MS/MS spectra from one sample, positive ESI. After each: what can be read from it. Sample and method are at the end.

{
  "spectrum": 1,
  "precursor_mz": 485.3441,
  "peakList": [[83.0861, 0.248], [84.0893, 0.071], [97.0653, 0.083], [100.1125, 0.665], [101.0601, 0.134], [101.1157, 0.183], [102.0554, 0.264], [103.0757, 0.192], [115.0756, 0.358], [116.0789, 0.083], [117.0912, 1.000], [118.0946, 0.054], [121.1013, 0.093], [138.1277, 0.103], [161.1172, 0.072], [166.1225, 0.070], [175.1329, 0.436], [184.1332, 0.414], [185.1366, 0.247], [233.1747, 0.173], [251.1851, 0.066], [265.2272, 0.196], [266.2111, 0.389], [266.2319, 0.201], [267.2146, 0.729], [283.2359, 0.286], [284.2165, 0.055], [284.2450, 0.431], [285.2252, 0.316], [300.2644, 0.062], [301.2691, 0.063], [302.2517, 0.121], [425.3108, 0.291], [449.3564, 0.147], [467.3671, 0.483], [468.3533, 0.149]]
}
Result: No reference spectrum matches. No confident formula. Low-mass fragments fit 117.0912 C6H13O2+, 115.0756 C6H11O2+, 100.1125 C6H14N+. Observed at 436 s.

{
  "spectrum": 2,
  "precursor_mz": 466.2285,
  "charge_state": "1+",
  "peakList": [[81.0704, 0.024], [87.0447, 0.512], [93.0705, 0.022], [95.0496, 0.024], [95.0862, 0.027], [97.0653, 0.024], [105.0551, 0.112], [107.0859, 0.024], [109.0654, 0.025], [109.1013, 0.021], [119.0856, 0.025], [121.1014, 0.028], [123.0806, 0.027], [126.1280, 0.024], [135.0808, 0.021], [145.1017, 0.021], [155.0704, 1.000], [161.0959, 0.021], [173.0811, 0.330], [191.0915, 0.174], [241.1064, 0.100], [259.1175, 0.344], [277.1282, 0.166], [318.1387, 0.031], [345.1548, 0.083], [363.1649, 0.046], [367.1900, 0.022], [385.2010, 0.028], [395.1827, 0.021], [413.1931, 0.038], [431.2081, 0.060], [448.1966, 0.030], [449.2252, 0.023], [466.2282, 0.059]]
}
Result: Fragment formulas: 155.0704 C8H11O3+, 87.0447 C4H7O2+. Likely CC(O)CC(=O)OC(C)CC(=O)OC(C)CC(=O)OC(C)CC(=O)OC(C)CC(=O)O (C20H32O11, [M+NH4]+). Class: Carboxylic acids and derivatives. (p = 0.72). Observed at 437 s.
Possible structures for C20H32O11 [M+NH4]+ (probability): CC(O)CC(=O)OC(C)CC(=O)OC(C)CC(=O)OC(C)CC(=O)OC(C)CC(=O)O (0.72); not listed (0.28)

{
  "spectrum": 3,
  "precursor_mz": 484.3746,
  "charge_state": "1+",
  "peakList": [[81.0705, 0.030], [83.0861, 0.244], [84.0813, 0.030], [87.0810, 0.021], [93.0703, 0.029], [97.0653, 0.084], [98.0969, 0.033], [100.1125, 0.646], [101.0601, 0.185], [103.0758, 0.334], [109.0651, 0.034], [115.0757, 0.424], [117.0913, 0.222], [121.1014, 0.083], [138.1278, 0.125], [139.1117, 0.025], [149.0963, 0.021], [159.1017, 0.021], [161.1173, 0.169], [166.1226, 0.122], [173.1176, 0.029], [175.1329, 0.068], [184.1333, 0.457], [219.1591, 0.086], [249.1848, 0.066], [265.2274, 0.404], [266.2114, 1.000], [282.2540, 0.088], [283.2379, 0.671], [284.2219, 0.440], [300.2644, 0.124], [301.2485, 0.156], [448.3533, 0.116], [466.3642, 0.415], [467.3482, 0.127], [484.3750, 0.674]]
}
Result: C26H50N3O5+; most likely C26H49N3O5 as [M+H]+. No structure assigned. (p = 0.84). Observed at 437 s.

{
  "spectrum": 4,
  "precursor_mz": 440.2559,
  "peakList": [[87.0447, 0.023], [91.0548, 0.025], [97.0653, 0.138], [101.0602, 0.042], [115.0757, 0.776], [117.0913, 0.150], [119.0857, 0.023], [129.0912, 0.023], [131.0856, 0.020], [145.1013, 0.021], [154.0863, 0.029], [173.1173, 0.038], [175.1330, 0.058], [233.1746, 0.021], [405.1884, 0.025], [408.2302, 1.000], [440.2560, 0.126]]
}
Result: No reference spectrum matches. Ranked ion formulas (unconfirmed): C23H39NO5P+ (91% of fragment height). The first would be C23H38NO5P as [M+H]+. Under C23H39NO5P+: assigned ions: 408.2302 C22H35NO4P+, 117.0913 C6H13O2+, 115.0757 C6H11O2+, 97.0653 C6H9O+. Precursor loses CH4O to 408.2302. Observed at 441 s.

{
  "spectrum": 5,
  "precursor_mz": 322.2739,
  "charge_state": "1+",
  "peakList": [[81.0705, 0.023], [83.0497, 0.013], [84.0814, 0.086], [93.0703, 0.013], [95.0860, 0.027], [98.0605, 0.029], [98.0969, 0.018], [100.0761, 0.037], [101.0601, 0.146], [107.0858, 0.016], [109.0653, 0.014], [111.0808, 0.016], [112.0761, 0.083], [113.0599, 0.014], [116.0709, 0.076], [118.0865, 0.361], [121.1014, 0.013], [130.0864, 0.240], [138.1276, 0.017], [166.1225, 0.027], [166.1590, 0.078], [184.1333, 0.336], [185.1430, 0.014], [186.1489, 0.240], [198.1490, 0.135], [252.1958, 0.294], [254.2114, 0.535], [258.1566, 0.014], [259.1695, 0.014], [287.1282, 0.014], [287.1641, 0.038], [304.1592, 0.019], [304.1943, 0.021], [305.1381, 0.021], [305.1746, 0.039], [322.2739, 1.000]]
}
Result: C20H36NO2+; most likely C20H35NO2 as [M+H]+. No structure assigned. (p = 0.88). Observed at 445 s.

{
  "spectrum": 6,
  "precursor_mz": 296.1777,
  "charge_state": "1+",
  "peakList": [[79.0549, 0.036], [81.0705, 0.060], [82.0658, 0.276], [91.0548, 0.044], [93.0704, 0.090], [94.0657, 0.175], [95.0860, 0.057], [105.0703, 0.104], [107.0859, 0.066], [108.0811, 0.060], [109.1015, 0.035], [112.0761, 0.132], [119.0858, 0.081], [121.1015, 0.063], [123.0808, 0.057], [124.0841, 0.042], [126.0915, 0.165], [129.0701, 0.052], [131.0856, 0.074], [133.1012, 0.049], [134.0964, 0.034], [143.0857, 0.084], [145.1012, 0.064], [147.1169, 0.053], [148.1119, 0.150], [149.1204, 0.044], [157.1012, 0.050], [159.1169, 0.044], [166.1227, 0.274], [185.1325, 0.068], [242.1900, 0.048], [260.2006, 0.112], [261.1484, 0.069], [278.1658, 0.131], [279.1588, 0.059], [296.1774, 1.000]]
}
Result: Ion formula probably C17H27ClNO+. (p = 0.89). Observed at 447 s.

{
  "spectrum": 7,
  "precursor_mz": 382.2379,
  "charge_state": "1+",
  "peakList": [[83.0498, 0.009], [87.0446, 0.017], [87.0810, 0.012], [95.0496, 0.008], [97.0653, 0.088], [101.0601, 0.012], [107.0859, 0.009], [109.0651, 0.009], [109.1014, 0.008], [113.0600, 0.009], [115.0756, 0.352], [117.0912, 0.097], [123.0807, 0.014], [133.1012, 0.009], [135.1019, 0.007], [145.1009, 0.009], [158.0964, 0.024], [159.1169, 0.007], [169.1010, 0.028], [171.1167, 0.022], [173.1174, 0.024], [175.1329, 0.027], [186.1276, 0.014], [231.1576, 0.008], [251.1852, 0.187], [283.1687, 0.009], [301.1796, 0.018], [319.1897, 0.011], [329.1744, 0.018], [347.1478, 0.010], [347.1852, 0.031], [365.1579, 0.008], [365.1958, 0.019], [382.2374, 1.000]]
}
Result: Ion formula probably C24H32NO3+. Another ion of the same compound would help confirm this. (p = 0.54). Observed at 450 s.

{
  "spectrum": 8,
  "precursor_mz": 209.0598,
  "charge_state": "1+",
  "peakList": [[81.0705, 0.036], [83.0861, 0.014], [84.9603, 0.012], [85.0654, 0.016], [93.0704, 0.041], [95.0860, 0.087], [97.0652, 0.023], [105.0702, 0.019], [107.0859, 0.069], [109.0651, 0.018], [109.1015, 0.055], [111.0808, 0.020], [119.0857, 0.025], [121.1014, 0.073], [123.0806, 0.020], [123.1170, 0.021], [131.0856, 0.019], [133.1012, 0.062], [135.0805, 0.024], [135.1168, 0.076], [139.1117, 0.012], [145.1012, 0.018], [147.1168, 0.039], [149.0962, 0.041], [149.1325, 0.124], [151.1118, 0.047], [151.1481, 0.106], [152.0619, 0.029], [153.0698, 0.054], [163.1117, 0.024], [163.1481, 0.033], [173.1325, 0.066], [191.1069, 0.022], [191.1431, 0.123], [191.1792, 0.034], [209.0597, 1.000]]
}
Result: Ion formula probably C14H9O2+. Observed at 453 s.

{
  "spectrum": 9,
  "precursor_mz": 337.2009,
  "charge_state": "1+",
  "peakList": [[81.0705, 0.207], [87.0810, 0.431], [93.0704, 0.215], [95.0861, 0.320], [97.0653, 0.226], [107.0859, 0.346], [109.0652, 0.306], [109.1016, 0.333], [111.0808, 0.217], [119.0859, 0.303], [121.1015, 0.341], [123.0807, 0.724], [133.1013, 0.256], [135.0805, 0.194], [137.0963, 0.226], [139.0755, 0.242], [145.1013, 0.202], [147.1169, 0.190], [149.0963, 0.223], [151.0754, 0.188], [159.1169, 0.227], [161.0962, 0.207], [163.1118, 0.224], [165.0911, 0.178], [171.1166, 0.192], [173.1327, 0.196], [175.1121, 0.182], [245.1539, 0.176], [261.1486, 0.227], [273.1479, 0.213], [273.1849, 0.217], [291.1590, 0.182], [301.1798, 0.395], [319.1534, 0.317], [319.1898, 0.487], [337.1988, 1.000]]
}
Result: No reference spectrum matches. No confident formula. Precursor loses 2 H2O to 301.1798, C2H6O to 291.1590, CH2O2 + H2O to 273.1849. Low-mass fragments fit 109.1016 C8H13+, 107.0859 C8H11+, 87.0810 C5H11O+. Observed at 453 s.

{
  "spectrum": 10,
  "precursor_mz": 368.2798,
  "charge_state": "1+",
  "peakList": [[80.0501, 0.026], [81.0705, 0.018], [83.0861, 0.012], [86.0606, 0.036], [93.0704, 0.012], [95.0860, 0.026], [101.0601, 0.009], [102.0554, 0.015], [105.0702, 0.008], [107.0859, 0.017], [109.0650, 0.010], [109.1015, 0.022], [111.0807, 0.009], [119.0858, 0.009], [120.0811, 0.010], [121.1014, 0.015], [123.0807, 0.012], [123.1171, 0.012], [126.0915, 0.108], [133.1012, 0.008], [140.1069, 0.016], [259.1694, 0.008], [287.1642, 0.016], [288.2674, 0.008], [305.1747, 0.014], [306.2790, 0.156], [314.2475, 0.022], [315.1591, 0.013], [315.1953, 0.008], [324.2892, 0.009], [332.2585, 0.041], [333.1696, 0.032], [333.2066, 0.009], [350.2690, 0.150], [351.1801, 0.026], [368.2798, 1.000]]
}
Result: Main product ions: 350.2690 C21H36NO3+, 332.2585 C21H34NO2+, 126.0915 C7H12NO+. The ion is C21H38NO4+. (p = 0.99). Observed at 454 s.

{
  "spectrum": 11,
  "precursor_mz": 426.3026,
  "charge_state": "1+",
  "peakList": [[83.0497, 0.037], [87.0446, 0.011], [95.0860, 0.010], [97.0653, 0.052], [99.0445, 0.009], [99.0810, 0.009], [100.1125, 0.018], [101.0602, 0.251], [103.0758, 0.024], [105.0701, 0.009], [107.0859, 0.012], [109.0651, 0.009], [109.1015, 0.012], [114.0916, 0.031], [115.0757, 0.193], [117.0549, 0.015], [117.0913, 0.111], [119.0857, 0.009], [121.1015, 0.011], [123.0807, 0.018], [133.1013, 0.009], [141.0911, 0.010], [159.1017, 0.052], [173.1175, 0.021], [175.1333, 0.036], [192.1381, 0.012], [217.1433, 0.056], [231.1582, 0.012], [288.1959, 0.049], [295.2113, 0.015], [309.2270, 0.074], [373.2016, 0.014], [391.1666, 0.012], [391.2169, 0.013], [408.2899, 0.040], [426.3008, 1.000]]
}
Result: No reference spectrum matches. Ranked ion formulas (unconfirmed): C24H44NO3S+ (70% of fragment height). Low-mass fragments fit 117.0913 C6H13O2+, 115.0757 C6H11O2+, 101.0602 C5H9O2+. Observed at 462 s.

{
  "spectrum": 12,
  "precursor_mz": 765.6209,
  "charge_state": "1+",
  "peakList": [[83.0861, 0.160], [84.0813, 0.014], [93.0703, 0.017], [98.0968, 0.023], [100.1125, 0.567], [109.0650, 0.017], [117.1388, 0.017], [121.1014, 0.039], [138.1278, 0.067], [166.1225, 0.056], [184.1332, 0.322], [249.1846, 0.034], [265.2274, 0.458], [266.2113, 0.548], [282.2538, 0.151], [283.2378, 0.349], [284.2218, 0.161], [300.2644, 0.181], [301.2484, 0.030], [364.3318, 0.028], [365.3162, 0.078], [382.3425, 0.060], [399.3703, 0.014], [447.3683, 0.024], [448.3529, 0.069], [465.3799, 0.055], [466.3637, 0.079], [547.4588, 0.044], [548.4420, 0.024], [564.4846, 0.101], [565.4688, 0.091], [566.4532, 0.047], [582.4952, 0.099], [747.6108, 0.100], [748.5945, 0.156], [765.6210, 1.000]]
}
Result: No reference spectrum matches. No confident formula. Low-mass fragments fit 138.1278 C9H16N+, 100.1125 C6H14N+, 83.0861 C6H11+. Observed at 465 s.

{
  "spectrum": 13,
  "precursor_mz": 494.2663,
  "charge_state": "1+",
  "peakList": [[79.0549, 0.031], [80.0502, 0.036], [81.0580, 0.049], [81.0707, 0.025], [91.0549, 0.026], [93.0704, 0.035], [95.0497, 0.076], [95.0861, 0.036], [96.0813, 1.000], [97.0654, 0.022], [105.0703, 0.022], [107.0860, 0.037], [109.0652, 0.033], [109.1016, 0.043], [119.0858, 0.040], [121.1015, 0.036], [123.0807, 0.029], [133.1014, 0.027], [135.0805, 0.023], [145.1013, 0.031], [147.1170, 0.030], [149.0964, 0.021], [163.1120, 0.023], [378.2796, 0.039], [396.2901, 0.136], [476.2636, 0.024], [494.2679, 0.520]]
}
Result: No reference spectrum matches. Ranked ion formulas (unconfirmed): C26H41NO6P+ (96% of fragment height). Precursor loses H3PO4 to 396.2901. Low-mass fragments fit 96.0813 C6H10N+, 95.0497 C6H7O+. Observed at 467 s.

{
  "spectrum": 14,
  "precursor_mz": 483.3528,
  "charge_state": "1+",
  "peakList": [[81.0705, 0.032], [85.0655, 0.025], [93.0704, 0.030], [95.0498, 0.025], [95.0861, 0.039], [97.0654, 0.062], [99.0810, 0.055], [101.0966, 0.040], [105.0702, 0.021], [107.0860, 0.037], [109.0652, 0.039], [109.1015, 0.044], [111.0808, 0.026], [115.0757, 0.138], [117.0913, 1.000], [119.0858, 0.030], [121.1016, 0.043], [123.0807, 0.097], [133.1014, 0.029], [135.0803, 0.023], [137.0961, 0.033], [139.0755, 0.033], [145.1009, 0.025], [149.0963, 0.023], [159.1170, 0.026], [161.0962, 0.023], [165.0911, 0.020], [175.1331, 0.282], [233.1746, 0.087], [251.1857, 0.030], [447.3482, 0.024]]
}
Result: [M+H]+ of C24H50O9; probably PPG (8), CC(O)COC(C)COC(C)COC(C)COC(C)COC(C)COC(C)COC(C)CO or a near isomer. Class: Organooxygen compounds. (p = 0.89). Observed at 468 s.
Possible structures for C24H50O9 [M+H]+ (probability): PPG (8), CC(O)COC(C)COC(C)COC(C)COC(C)COC(C)COC(C)COC(C)CO (0.32); CC(O)COC(C)COC(C)COC(C)COCC(C)OCC(C)OCC(C)OCC(C)O (0.06); not listed (0.62)

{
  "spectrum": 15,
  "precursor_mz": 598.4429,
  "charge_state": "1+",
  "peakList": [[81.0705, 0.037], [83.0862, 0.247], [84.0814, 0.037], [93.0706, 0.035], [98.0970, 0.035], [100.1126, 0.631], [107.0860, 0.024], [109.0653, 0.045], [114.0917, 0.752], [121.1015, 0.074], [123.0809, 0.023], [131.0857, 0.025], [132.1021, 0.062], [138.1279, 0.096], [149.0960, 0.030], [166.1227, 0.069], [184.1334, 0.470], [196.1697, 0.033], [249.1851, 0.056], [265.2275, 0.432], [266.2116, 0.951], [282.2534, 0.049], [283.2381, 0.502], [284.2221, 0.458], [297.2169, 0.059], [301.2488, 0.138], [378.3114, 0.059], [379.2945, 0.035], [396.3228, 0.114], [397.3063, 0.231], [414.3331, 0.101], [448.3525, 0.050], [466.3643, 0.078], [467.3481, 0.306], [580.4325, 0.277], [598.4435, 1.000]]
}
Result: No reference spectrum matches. Ranked ion formulas (unconfirmed): C32H60N3O7+ (98% of fragment height). Low-mass fragments fit 114.0917 C6H12NO+, 100.1126 C6H14N+, 83.0862 C6H11+. Observed at 473 s.

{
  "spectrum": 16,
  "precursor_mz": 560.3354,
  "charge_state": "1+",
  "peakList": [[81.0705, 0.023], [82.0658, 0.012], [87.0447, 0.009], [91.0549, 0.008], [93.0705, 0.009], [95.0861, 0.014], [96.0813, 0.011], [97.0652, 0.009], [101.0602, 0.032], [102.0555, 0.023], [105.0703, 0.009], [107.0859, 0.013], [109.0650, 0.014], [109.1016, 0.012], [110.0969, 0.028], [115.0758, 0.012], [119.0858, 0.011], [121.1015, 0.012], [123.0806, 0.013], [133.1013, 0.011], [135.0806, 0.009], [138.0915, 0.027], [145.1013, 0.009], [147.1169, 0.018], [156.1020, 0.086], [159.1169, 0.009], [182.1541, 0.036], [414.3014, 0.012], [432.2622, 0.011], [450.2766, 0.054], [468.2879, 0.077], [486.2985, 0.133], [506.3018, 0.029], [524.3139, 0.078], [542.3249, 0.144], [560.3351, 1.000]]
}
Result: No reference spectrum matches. Ranked ion formulas (unconfirmed): C28H51NO8P+ (100% of fragment height); C33H47NNaO5+ (100% of fragment height). The first would be C28H50NO8P as [M+H]+. Under C28H51NO8P+: peaks explained: 542.3249 C28H49NO7P+, 486.2985 C25H45NO6P+, 156.1020 C8H14NO2+. Observed at 474 s.

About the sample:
Source given for the study: Bacillariophyta
Mass spectrometer: Q Exactive
Preparation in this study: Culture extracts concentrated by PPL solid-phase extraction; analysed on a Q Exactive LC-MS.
Extract: PPL solid-phase extraction
Dataset: Non-targeted metabolomics of diatom culture extracts
Repository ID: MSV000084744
